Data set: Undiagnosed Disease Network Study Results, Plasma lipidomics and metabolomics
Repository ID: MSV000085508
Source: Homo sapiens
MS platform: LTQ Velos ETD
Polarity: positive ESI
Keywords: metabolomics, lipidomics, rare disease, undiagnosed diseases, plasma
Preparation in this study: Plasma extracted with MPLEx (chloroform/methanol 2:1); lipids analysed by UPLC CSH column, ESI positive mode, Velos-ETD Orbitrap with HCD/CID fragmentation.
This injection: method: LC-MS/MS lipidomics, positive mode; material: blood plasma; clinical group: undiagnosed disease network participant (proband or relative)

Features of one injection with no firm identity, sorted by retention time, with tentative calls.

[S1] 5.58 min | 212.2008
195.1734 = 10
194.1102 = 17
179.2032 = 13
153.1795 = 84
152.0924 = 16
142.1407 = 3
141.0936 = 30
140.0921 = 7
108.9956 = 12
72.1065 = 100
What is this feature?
Best ion formula, uncertain: C13H26NO+. A better scan would help confirm this. Much of the strong signal is not assigned to this ion.

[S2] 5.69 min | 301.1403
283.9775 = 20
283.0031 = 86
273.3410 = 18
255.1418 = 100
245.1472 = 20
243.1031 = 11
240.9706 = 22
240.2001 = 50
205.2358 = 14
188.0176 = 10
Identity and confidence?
The ion is C16H22NaO4+. Another ion of the same compound would help confirm this. Much of the strong signal is not assigned to this ion.

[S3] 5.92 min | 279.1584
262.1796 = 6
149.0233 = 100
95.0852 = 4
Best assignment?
[M+H]+ of C16H22O4; a weak lead is Dibutyl phthalate, CCCCOC(=O)c1ccccc1C(=O)OCCCC or something close to it. Estimated probability 0.51.
Peaks: 95.0852 C7H11+; 149.0233 C8H5O3+
Structure candidates for C16H22O4 [M+H]+, most likely first: Dibutyl phthalate, CCCCOC(=O)c1ccccc1C(=O)OCCCC, p=0.51; Diisobutyl phthalate, CC(C)COC(=O)c1ccccc1C(=O)OCC(C)C, p=0.07; MEHP, CCCCC(CC)COC(=O)c1ccccc1C(=O)O, p=0.05; something else, p=0.37

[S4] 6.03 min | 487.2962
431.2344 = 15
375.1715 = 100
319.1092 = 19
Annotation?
Tentatively CC(C)(C)c1cc2c(c(C(C)(C)C)c1)OP(=O)(O)Oc1c(cc(C(C)(C)C)cc1C(C)(C)C)C2 (C29H43O4P, [M+H]+). Likely class: Organic phosphoric acids and derivatives. Estimated probability 0.54.
Peaks: 319.1092 C17H20O4P+; 375.1715 C21H28O4P+; 431.2344 C25H36O4P+
Structure candidates for C29H43O4P [M+H]+, most likely first: CC(C)(C)c1cc2c(c(C(C)(C)C)c1)OP(=O)(O)Oc1c(cc(C(C)(C)C)cc1C(C)(C)C)C2, p=0.54; CC(C)(C)c1ccc2c(C(C)(C)C)c1Cc1c(C(C)(C)C)ccc(c1C(C)(C)C)OP(=O)(O)O2, p=0.04; COP1(=O)Oc2c(cc(C(C)(C)C)cc2C(C)(C)C)-c2cc(C(C)(C)C)cc(C(C)(C)C)c2O1, p=0.04; CC(C)(C)c1cc2c(c(C(C)(C)C)c1)Cc1c(cc(C(C)(C)C)cc1C(C)(C)C)OP(=O)(O)O2, p=0.04; something else, p=0.34

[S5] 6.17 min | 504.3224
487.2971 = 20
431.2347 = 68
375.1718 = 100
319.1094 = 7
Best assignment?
Best ion formula, uncertain: C29H47NO4P+. Estimated probability 0.59.
Peaks: 319.1094 C17H20O4P+; 375.1718 C21H28O4P+; 431.2347 C25H36O4P+; 487.2971 C29H44O4P+
Structure candidates for C29H43O4P [M+NH4]+, most likely first: CC(C)(C)c1cc2c(c(C(C)(C)C)c1)OP(=O)(O)Oc1c(cc(C(C)(C)C)cc1C(C)(C)C)C2, p=0.47; something else, p=0.53

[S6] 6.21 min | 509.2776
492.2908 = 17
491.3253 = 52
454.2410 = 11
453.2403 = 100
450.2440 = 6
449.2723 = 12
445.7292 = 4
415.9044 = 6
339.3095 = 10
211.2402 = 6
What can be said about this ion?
The ion is C29H43NaO4P+. Another ion of the same compound would help confirm this.

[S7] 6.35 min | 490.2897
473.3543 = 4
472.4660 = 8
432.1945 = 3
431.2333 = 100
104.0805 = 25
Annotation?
The ion is C22H46NNaO7P+. A better scan would help confirm this. Much of the strong signal is not assigned to this ion.

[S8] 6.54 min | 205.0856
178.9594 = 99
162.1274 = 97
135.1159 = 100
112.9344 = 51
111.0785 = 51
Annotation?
Best ion formula, uncertain: C12H13O3+. A better scan would help confirm this.

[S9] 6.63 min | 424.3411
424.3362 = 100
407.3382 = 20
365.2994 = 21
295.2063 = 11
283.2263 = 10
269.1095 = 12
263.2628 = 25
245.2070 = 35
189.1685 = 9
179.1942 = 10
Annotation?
Unassigned.

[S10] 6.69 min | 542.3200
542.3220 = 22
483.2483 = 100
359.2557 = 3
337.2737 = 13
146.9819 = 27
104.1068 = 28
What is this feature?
Ion C26H50NNaO7P+, likely [M+Na]+ of C26H50NO7P; structure open. Estimated probability 0.99.
Peaks: 104.1068 C5H14NO+; 146.9819 C2H5NaO4P+; 337.2737 C21H37O3+; 483.2483 C23H41NaO7P+; 542.3220 C26H50NNaO7P+ precursor

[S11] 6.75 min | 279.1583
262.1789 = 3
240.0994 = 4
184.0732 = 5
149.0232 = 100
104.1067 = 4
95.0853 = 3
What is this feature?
[M+H]+ of C16H22O4; a weak lead is Dibutyl phthalate, CCCCOC(=O)c1ccccc1C(=O)OCCCC or something close to it. Likely class: Benzene and substituted derivatives. Estimated probability 0.51.
Peaks: 149.0232 C8H5O3+
Structure candidates for C16H22O4 [M+H]+, most likely first: Dibutyl phthalate, CCCCOC(=O)c1ccccc1C(=O)OCCCC, p=0.51; Diisobutyl phthalate, CC(C)COC(=O)c1ccccc1C(=O)OCC(C)C, p=0.07; MEHP, CCCCC(CC)COC(=O)c1ccccc1C(=O)O, p=0.05; something else, p=0.37

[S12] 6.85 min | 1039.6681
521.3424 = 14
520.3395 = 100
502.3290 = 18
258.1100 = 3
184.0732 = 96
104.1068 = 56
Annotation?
Best ion formula, uncertain: C52H101N2O14P2+. Estimated probability 0.84.
Peaks: 104.1068 C5H14NO+; 184.0732 C5H15NO4P+; 502.3290 C26H49NO6P+

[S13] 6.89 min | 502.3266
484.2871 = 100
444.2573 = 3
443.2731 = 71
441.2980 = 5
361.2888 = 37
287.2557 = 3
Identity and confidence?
Best ion formula, uncertain: C26H49NO6P+. A better scan would help confirm this. Much of the strong signal is not assigned to this ion.

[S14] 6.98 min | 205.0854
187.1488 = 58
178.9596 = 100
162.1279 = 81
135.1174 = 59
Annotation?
Best ion formula, uncertain: C12H13O3+. A better scan would help confirm this.

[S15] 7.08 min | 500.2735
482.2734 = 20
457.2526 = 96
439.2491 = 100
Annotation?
The ion is C23H44NNaO7P+. A better scan would help confirm this.

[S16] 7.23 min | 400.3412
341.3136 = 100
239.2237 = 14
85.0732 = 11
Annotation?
The ion is C23H46NO4+. A better scan would help confirm this. Much of the strong signal is not assigned to this ion.

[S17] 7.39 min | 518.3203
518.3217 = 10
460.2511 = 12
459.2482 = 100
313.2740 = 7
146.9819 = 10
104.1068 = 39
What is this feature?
Probably LPC 16:0, C24H50NO7P, as [M+Na]+. Estimated probability 0.72.
Peaks: 104.1068 C5H14NO+; 146.9819 C2H5NaO4P+; 313.2740 C19H37O3+; 459.2482 C21H41NaO7P+; 518.3217 C24H50NNaO7P+ precursor

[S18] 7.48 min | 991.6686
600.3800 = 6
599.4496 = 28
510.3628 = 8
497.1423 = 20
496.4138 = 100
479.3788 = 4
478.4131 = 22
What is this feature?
Best ion formula, uncertain: C48H101N2O14P2+. A better scan would help confirm this. Estimated probability 0.74.
Peaks: 600.3800 C28H60NO8P2+

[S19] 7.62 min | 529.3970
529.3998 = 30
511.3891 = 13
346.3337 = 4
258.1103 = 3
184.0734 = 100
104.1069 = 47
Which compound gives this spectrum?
Mass differences fit H2O to 511.3891. Formula candidates: C32H53N2O4+ (85% of fragment height); C25H58N2O7P+ (83% of fragment height). The first would be C32H52N2O4 as [M+H]+. Assuming C32H53N2O4+: fragments: 511.3891 C32H51N2O3+, 104.1069 C5H14NO+.

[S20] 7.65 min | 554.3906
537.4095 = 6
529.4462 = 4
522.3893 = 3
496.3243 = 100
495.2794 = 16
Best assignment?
Best ion formula, uncertain: C26H57N3O7P+. A better scan would help confirm this.

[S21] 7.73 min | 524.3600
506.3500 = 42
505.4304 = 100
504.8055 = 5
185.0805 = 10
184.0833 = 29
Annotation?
Best ion formula, uncertain: C26H53NO7P+. The selected precursor is its M+2 isotope peak.

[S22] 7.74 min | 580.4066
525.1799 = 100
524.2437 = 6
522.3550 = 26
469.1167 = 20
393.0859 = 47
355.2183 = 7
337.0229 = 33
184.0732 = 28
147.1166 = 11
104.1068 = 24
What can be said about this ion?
Best ion formula, uncertain: C28H59N3O7P+. A better scan would help confirm this. Much of the strong signal is not assigned to this ion.

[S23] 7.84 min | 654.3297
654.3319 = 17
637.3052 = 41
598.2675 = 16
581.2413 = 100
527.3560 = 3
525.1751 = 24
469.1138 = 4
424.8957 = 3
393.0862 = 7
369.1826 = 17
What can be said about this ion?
Best ion formula, uncertain: C33H54NO8P2+. Estimated probability 0.58.
Peaks: 369.1826 C19H30O5P+; 393.0862 C15H23O8P2+; 581.2413 C29H43O8P2+; 598.2675 C29H46NO8P2+; 637.3052 C33H51O8P2+; 654.3319 C33H54NO8P2+ precursor
Structure candidates for C33H50O8P2 [M+NH4]+, most likely first: CC(C)(C)c1ccc(OP2(=O)OCC3(CO2)COP(=O)(Oc2ccc(C(C)(C)C)cc2C(C)(C)C)OC3)c(C(C)(C)C)c1, p=0.33; something else, p=0.67

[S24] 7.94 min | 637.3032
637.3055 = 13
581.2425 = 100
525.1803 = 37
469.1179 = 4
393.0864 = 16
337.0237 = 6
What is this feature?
Best ion formula, uncertain: C33H51O8P2+. Another ion of the same compound would help confirm this. Estimated probability 0.71.
Peaks: 337.0237 C11H15O8P2+; 393.0864 C15H23O8P2+; 469.1179 C21H27O8P2+; 525.1803 C25H35O8P2+; 581.2425 C29H43O8P2+; 637.3055 C33H51O8P2+ precursor

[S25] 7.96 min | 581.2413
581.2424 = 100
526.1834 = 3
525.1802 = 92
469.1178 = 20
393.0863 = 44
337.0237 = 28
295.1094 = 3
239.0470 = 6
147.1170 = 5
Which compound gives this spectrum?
Mass differences fit C4H8 to 525.1802. Fragments with one fitting formula: 147.1170 C11H15+. Formula candidates: C30H37N4O6S+ (95% of fragment height).

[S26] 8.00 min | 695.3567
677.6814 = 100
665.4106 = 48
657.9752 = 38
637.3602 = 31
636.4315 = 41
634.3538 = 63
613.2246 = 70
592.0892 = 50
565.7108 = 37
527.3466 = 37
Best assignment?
Best ion formula, uncertain: C35H57N2O8P2+. Another ion of the same compound would help confirm this.

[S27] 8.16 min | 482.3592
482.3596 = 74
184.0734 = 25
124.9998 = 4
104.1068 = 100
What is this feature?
Probably LPC O-16:0, C24H52NO6P, as [M+H]+. Estimated probability 0.84.
Peaks: 104.1068 C5H14NO+; 124.9998 C2H6O4P+; 184.0734 C5H15NO4P+; 482.3596 C24H53NO6P+ precursor

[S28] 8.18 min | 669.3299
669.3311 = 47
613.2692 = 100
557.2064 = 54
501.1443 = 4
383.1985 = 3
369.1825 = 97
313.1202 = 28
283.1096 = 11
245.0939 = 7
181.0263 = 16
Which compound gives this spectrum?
Mass differences fit C4H8 to 613.2692. Formula candidates: C34H55O9P2+ (100% of fragment height).

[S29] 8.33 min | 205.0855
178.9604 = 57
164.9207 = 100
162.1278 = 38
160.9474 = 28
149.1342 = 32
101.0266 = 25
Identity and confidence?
Likely inorganic or metal-containing ion. A better scan would help confirm this. Estimated probability 0.78.

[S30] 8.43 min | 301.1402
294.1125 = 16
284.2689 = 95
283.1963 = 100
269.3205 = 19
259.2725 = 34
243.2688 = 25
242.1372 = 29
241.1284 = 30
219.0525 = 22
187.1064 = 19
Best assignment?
The ion is C16H22NaO4+. Another ion of the same compound would help confirm this. Much of the strong signal is not assigned to this ion.

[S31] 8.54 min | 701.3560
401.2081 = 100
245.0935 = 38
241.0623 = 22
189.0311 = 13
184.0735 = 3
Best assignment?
Best ion formula, uncertain: C35H59O10P2+. Estimated probability 0.75.
Peaks: 189.0311 C7H10O4P+; 241.0623 C11H14O4P+; 245.0935 C11H18O4P+; 401.2081 C20H34O6P+

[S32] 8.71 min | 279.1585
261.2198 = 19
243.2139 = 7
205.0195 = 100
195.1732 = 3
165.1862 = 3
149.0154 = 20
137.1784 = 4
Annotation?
The ion is C16H23O4+. A better scan would help confirm this. Much of the strong signal is not assigned to this ion.

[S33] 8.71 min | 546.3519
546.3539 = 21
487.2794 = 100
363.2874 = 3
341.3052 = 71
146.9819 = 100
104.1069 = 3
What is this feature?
Probably LPC 18:0, C26H54NO7P, as [M+Na]+. Estimated probability 0.74.
Peaks: 146.9819 C2H5NaO4P+; 341.3052 C21H41O3+; 487.2794 C23H45NaO7P+; 546.3539 C26H54NNaO7P+ precursor

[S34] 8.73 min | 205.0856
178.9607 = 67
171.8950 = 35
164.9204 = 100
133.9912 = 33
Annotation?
Likely inorganic or metal-containing ion. A better scan would help confirm this. Estimated probability 0.78.
